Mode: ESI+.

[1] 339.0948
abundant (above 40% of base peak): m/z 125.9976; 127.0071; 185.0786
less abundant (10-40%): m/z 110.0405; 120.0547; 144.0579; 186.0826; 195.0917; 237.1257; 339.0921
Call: Unknown. It comes off at 182 s.

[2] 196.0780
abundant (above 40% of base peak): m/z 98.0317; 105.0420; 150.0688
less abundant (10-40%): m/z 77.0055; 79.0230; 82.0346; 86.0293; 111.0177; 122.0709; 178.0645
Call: Small ions: 122.0709 C6H8N3+. It comes off at 96 s.

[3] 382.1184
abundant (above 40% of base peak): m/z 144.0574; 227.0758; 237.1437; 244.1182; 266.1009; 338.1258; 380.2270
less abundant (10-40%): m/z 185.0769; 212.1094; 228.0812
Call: Tentative composition C18H18FN3NaO4+. It comes off at 213 s.

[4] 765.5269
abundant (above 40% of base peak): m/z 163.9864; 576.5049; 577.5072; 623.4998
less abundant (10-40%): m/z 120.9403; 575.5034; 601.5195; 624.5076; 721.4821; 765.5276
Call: Mass differences fit C2H8NO4P to 624.5076. It comes off at 422 s.

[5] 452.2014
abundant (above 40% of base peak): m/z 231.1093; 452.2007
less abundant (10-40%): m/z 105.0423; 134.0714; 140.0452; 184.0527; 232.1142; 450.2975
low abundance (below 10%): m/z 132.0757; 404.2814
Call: Small ions: 140.0452 C5H6N3O2+. It comes off at 201 s.

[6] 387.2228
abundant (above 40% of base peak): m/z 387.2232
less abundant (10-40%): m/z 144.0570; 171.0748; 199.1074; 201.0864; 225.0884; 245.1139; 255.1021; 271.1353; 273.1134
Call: Unassigned. It comes off at 219 s.

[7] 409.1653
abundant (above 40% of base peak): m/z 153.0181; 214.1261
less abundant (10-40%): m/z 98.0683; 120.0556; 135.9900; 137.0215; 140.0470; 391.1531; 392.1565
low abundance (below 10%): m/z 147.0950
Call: Mass differences fit H2O to 391.1531. Small ions: 120.0556 C6H6N3+. It comes off at 183 s.

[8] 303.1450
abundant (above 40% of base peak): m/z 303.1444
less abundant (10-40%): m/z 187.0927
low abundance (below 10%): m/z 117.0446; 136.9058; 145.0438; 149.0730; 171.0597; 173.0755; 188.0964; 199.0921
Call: Small ions: 117.0446 C7H5N2+. It comes off at 299 s.

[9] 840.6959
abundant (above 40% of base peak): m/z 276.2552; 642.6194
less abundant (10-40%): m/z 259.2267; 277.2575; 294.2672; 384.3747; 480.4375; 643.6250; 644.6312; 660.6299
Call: Mass differences fit C6H12O6 to 660.6299. It comes off at 445 s.

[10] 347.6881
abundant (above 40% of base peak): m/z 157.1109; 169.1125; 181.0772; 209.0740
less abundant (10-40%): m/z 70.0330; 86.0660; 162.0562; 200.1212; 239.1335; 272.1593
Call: Unknown. It comes off at 130 s.

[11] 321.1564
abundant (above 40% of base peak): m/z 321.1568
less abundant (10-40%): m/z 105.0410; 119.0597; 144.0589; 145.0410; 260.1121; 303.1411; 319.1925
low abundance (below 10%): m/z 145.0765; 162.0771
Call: Small ions: 145.0765 C9H9N2+, 119.0597 C7H7N2+. It comes off at 193 s.

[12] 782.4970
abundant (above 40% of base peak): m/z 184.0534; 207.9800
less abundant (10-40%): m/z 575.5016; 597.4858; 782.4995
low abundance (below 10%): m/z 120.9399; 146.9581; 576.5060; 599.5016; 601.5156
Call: A weak lead: PS 36:5, C42H72NO10P, [M+H]+. It comes off at 417 s.
Peaks:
782.4995 C42H73NO10P+ precursor
599.5016 C39H67O4+
575.5016 C37H67O4+

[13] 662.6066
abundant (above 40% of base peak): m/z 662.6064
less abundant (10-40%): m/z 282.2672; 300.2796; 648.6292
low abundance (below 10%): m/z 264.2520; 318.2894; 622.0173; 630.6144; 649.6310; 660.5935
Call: The ion is C40H81NNaO4+. This ion alone may not settle the call. It comes off at 501 s.

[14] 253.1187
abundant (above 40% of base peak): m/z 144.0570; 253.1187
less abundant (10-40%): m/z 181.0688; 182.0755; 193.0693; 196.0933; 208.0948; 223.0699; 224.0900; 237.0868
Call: Tentative composition C12H17N2O4+. It comes off at 233 s.

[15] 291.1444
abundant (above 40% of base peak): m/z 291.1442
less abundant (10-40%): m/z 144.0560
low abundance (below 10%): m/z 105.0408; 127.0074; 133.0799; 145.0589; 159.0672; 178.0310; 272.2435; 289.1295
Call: No annotation. It comes off at 197 s.

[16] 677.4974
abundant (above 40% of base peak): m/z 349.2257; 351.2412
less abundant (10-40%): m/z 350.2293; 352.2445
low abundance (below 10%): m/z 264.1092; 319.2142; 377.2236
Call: Tentative formulas, best first: C35H69N2O10+ (score 0.12, explains 93%). It comes off at 317 s.

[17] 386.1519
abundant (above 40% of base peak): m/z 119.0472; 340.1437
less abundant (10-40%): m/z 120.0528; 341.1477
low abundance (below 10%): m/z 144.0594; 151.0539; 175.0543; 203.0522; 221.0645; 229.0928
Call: Tentative formulas, best first: C18H25N3NaO3S+ (score 0.11, explains 82%). It comes off at 175 s.

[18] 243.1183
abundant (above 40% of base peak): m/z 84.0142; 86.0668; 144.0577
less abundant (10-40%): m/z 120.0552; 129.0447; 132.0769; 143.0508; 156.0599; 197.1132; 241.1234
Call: Mass differences fit CH2O2 to 197.1132. It comes off at 150 s.

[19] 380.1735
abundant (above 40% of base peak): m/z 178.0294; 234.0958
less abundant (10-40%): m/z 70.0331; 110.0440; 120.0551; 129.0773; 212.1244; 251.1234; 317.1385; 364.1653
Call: Small ions: 120.0551 C6H6N3+. It comes off at 146 s.

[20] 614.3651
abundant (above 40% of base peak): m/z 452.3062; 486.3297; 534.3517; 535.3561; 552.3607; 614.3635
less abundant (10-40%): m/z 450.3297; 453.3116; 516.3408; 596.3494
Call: No confident match or formula. It comes off at 215 s.

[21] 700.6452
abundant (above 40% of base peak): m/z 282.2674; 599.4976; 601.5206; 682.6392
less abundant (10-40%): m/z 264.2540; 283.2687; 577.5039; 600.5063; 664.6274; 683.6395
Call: Not annotated. It comes off at 456 s.

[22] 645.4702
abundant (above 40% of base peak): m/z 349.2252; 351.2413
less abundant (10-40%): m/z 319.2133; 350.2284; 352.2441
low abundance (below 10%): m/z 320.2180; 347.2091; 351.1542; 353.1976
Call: Tentative formulas, best first: C34H65N2O9+ (score 0.11, explains 100%). It comes off at 317 s.

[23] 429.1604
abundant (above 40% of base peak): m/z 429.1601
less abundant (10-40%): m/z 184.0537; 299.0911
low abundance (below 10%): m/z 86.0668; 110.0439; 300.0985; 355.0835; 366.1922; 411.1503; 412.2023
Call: Mass differences fit H2O to 411.1503. It comes off at 159 s.

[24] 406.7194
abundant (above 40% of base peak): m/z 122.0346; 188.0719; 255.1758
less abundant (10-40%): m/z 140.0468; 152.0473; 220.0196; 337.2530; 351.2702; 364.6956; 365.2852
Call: Small ions: 122.0346 C5H4N3O+. It comes off at 240 s.

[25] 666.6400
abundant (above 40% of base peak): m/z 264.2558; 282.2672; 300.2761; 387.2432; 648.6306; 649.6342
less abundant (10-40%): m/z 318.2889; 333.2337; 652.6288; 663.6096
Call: Tentative composition C42H84NO4+. Some main peaks are unassigned, so the spectrum may be mixed. It comes off at 492 s.

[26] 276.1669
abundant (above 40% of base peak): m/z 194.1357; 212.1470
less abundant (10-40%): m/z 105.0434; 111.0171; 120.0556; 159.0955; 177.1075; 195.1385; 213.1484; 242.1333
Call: Unassigned. It comes off at 168 s.

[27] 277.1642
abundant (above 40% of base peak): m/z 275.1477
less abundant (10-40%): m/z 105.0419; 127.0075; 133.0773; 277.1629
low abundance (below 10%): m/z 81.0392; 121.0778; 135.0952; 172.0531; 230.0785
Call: No annotation. It comes off at 203 s.

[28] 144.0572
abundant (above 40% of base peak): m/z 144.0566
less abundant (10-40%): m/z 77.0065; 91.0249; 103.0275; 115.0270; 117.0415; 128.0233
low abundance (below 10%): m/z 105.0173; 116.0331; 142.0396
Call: No confident match or formula. It comes off at 141 s.

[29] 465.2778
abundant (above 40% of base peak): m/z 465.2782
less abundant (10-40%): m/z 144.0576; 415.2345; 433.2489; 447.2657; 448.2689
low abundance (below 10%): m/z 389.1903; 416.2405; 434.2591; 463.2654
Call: Mass differences fit H2O to 447.2657, CH4O to 433.2489. It comes off at 270 s.

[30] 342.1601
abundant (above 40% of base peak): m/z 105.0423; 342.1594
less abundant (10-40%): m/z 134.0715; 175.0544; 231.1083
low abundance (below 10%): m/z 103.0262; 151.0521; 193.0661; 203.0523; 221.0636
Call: Unassigned. It comes off at 186 s.

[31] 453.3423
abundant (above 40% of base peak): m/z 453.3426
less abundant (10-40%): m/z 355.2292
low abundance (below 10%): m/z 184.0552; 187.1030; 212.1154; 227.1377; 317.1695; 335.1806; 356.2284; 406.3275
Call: Unknown. It comes off at 287 s.

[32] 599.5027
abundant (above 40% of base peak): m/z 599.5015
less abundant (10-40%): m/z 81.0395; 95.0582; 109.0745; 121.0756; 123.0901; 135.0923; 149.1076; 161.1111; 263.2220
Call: Small ions: 149.1076 C9H13N2+, 121.0756 C7H9N2+. It comes off at 380 s.

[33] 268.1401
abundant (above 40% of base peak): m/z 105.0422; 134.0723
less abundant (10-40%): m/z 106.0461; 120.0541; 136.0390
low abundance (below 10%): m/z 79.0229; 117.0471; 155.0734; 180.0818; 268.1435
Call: Tentatively voglibose, OCC(CO)NC1CC(O)(CO)C(O)C(O)C1O (C10H21NO7, [M+H]+). It comes off at 92 s.
Peaks:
136.0390 C7H6NO2+
134.0723 C9H10O+•
Chance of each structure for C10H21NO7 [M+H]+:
voglibose, OCC(CO)NC1CC(O)(CO)C(O)C(O)C1O: 61%
none of these: 39%

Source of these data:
Source: Coprinus comatus
Instrument: impact HD
Sample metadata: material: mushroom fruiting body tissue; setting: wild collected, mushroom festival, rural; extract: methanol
Project: Mount Pisgah Mushrooms 2019 Samples
Repository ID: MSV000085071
